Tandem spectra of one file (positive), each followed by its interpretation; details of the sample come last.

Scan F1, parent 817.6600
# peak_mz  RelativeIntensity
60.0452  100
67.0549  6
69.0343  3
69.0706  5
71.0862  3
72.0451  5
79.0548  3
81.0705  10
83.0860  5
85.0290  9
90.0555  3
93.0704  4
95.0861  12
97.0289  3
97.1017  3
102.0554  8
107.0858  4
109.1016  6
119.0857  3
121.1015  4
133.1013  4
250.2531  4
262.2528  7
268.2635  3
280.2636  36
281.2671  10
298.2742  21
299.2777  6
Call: A weak lead: HexCer 40:1;O4, C46H89NO10, [M+H]+. What was isolated is the M+1 isotope of that ion. RT 7.9 min.

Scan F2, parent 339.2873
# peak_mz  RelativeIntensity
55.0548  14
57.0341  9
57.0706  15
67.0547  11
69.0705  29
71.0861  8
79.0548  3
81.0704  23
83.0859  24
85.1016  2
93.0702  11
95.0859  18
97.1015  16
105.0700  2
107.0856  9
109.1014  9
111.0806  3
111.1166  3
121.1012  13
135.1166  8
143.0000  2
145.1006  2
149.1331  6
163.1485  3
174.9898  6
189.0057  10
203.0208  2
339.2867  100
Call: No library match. Formula: undetermined. Small ions: 135.1166 C10H15+, 121.1012 C9H13+, 111.1166 C8H15+, 111.0806 C7H11O+, 109.1014 C8H13+, 107.0856 C8H11+, 105.0700 C8H9+, 97.1015 C7H13+, 95.0859 C7H11+, 93.0702 C7H9+, 85.1016 C6H13+, 83.0859 C6H11+, 81.0704 C6H9+, 79.0548 C6H7+, 71.0861 C5H11+, 69.0705 C5H9+, 67.0547 C5H7+, 57.0341 C3H5O+, 55.0548 C4H7+. RT 7.9 min.

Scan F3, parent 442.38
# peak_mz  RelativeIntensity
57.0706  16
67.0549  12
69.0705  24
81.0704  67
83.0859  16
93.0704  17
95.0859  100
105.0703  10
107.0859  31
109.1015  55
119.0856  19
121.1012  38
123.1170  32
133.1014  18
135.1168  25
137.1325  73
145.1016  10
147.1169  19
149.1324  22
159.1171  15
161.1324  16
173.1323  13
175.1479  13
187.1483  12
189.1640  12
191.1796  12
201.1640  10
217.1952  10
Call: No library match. Formula: undetermined. Small ions: 173.1323 C13H17+, 161.1324 C12H17+, 159.1171 C12H15+, 149.1324 C11H17+, 147.1169 C11H15+, 145.1016 C11H13+, 137.1325 C10H17+, 135.1168 C10H15+, 133.1014 C10H13+, 123.1170 C9H15+, 121.1012 C9H13+, 119.0856 C9H11+, 109.1015 C8H13+, 107.0859 C8H11+, 105.0703 C8H9+, 95.0859 C7H11+, 93.0704 C7H9+, 83.0859 C6H11+, 81.0704 C6H9+, 69.0705 C5H9+, 67.0549 C5H7+. RT 7.9 min.

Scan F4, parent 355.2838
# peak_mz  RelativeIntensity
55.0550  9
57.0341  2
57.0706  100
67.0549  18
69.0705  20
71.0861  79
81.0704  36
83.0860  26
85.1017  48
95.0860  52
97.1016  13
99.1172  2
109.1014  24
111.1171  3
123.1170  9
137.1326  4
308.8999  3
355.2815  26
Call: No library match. Formula: undetermined. Small ions: 123.1170 C9H15+, 109.1014 C8H13+, 97.1016 C7H13+, 95.0860 C7H11+, 85.1017 C6H13+, 83.0860 C6H11+, 81.0704 C6H9+, 71.0861 C5H11+, 69.0705 C5H9+, 67.0549 C5H7+. RT 7.8 min.

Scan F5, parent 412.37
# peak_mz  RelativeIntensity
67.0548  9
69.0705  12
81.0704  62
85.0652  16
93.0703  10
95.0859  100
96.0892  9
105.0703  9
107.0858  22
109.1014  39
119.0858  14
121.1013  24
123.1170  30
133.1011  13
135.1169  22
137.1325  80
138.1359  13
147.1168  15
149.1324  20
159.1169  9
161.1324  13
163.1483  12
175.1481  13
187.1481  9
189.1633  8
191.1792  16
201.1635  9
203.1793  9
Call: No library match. Formula: undetermined. Small ions: 163.1483 C12H19+, 161.1324 C12H17+, 159.1169 C12H15+, 149.1324 C11H17+, 147.1168 C11H15+, 137.1325 C10H17+, 135.1169 C10H15+, 133.1011 C10H13+, 123.1170 C9H15+, 121.1013 C9H13+, 119.0858 C9H11+, 109.1014 C8H13+, 107.0858 C8H11+, 105.0703 C8H9+, 95.0859 C7H11+, 93.0703 C7H9+, 85.0652 C5H9O+, 81.0704 C6H9+, 69.0705 C5H9+, 67.0548 C5H7+. RT 7.8 min.

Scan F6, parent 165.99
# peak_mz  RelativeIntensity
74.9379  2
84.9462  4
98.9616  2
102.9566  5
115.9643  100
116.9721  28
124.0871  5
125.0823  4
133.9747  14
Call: Likely inorganic or metal-containing ion. RT 7.9 min.

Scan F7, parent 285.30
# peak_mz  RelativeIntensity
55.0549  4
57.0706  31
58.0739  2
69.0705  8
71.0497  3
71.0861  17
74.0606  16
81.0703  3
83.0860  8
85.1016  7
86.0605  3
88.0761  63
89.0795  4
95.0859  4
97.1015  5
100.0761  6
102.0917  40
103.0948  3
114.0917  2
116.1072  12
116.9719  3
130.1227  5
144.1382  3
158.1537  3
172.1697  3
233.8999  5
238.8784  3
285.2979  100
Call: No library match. Formula: undetermined. Small ions: 85.1016 C6H13+, 83.0860 C6H11+, 74.0606 C3H8NO+, 71.0861 C5H11+, 69.0705 C5H9+. RT 7.8 min.

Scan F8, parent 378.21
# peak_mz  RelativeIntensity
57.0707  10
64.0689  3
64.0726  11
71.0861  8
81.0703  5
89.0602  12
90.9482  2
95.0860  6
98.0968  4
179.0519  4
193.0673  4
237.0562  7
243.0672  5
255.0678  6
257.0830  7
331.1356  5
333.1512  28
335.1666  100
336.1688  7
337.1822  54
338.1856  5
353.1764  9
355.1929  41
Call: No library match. Formula: undetermined. Small ions: 95.0860 C7H11+, 89.0602 C4H9O2+, 71.0861 C5H11+. RT 7.8 min.

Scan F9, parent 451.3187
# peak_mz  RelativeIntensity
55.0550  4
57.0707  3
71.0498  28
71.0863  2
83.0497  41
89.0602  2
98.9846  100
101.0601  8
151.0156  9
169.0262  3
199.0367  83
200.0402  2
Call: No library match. Formula: undetermined. Small ions: 101.0601 C5H9O2+, 83.0497 C5H7O+, 71.0498 C4H7O+. RT 7.9 min.

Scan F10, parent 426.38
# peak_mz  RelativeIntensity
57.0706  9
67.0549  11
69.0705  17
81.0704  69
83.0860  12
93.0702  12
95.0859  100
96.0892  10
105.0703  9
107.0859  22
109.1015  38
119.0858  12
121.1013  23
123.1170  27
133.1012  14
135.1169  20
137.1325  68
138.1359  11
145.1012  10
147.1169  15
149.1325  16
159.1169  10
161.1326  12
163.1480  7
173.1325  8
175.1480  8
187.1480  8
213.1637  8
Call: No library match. Formula: undetermined. Small ions: 173.1325 C13H17+, 163.1480 C12H19+, 161.1326 C12H17+, 159.1169 C12H15+, 149.1325 C11H17+, 147.1169 C11H15+, 145.1012 C11H13+, 137.1325 C10H17+, 135.1169 C10H15+, 133.1012 C10H13+, 123.1170 C9H15+, 121.1013 C9H13+, 119.0858 C9H11+, 109.1015 C8H13+, 107.0859 C8H11+, 105.0703 C8H9+, 95.0859 C7H11+, 93.0702 C7H9+, 83.0860 C6H11+, 81.0704 C6H9+, 69.0705 C5H9+, 67.0549 C5H7+. RT 7.9 min.

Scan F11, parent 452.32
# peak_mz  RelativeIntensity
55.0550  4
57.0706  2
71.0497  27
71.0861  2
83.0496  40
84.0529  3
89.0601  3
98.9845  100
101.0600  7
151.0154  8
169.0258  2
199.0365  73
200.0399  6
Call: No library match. Formula: undetermined. Small ions: 101.0600 C5H9O2+, 83.0496 C5H7O+, 71.0497 C4H7O+. RT 7.9 min.

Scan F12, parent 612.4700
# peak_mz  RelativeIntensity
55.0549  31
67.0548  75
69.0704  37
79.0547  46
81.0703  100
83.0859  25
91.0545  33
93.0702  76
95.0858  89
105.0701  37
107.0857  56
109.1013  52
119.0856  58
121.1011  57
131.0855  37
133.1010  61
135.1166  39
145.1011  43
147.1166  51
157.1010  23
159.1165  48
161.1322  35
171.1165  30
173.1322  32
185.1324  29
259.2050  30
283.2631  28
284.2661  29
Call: Composition C39H63O5+; not identified further. What was isolated is the M+1 isotope of that ion. RT 7.9 min.

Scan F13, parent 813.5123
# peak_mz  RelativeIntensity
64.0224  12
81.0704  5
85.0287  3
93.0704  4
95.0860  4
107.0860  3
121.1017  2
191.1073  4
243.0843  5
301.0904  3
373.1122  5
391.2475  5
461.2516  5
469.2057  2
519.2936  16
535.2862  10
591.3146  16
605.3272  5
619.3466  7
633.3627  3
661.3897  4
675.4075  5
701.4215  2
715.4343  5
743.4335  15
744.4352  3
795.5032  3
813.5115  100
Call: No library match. Formula: undetermined. Small ions: 121.1017 C9H13+, 107.0860 C8H11+, 95.0860 C7H11+, 93.0704 C7H9+, 85.0287 C4H5O2+, 81.0704 C6H9+. RT 7.8 min.

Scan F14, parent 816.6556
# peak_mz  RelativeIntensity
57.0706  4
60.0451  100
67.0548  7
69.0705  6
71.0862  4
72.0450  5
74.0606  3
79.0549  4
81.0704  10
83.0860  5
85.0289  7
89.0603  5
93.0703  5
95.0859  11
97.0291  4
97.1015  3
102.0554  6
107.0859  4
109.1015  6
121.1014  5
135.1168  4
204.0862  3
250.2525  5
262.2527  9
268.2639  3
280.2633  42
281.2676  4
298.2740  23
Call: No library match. Formula: undetermined. Small ions: 109.1015 C8H13+, 102.0554 C4H8NO2+, 95.0859 C7H11+, 85.0289 C4H5O2+, 81.0704 C6H9+, 72.0450 C3H6NO+, 69.0705 C5H9+, 67.0548 C5H7+. RT 7.9 min.

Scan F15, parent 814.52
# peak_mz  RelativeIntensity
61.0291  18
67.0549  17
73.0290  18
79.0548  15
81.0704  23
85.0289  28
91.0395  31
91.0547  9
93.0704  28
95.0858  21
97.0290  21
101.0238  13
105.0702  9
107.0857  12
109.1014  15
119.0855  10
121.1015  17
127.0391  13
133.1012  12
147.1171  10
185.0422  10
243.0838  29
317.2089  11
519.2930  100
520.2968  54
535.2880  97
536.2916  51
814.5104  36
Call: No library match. Formula: undetermined. Small ions: 147.1171 C11H15+, 133.1012 C10H13+, 127.0391 C6H7O3+, 121.1015 C9H13+, 119.0855 C9H11+, 109.1014 C8H13+, 107.0857 C8H11+, 105.0702 C8H9+, 101.0238 C4H5O3+, 97.0290 C5H5O2+, 95.0858 C7H11+, 93.0704 C7H9+, 91.0547 C7H7+, 91.0395 C3H7O3+, 85.0289 C4H5O2+, 81.0704 C6H9+, 79.0548 C6H7+, 73.0290 C3H5O2+. RT 7.9 min.

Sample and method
Source: Euphorbiaceae
MS platform: Q-Exactive Plus
Preparation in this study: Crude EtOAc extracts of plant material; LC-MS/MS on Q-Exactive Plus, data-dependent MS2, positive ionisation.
Setting: New Caledonia
Method: Q-Exactive Plus, ddMS2, positive mode
Material: plant crude extract
Extract: ethyl acetate
Study: New Caledonian Euphorbiaceae part2
